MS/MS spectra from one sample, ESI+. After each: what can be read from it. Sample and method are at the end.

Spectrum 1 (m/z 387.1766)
69.0337|0.08 (C4H5O+); 93.0697|0.06 (C7H9+); 105.0694|1.00 (C8H9+); 106.0727|0.12; 121.0641|0.18 (C8H9O+); 149.0222|0.23 (C8H5O3+)
-> Ion C22H27O6+, likely [M+H]+ of C22H26O6; structure open. Confidence 0.90. Retention time: 856 s.
Structure candidates for C22H26O6 [M+H]+, most likely first: Cc1ccc(C2OC3COC(c4ccc(C)cc4)OC3C(C(O)CO)O2)cc1 0.51; Cc1ccc(C2OCC(C3OC(c4ccc(C)cc4)OC3C(O)CO)O2)cc1 0.05; Cc1ccc(C2OCC(C(O)C(O)C3COC(c4ccc(C)cc4)O3)O2)cc1 0.04; other 0.40

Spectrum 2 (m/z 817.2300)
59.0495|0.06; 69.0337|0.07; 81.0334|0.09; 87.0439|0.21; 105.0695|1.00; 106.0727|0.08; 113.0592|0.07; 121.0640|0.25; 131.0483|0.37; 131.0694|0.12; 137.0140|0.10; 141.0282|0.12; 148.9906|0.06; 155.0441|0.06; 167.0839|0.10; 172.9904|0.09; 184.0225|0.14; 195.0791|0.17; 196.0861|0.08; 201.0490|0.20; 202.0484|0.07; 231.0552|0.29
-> Low-mass fragments fit 155.0441 C6H7N2O3+, 141.0282 C5H5N2O3+, 131.0694 C6H11O3+, 121.0640 C8H9O+, 113.0592 C6H9O2+, 105.0695 C8H9+, 87.0439 C4H7O2+, 81.0334 C5H5O+, 69.0337 C4H5O+, 59.0495 C3H7O+. No confident formula. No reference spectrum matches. Retention time: 857 s.

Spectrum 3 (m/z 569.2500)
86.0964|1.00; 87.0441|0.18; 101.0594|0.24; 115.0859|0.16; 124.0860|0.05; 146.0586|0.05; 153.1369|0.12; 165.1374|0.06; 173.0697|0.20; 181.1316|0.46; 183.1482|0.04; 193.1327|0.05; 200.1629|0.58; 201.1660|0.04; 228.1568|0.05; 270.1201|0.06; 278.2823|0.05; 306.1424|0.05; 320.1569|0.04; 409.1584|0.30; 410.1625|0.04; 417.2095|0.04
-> Low-mass fragments fit 165.1374 C10H17N2+, 124.0860 C6H10N3+, 115.0859 C5H11N2O+, 101.0594 C5H9O2+, 87.0441 C4H7O2+, 86.0964 C5H12N+. No confident formula. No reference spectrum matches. Retention time: 857 s.

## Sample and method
Source: Theonella swinhoei
Acquired on: Q Exactive
Strain: yellow chemotype
Data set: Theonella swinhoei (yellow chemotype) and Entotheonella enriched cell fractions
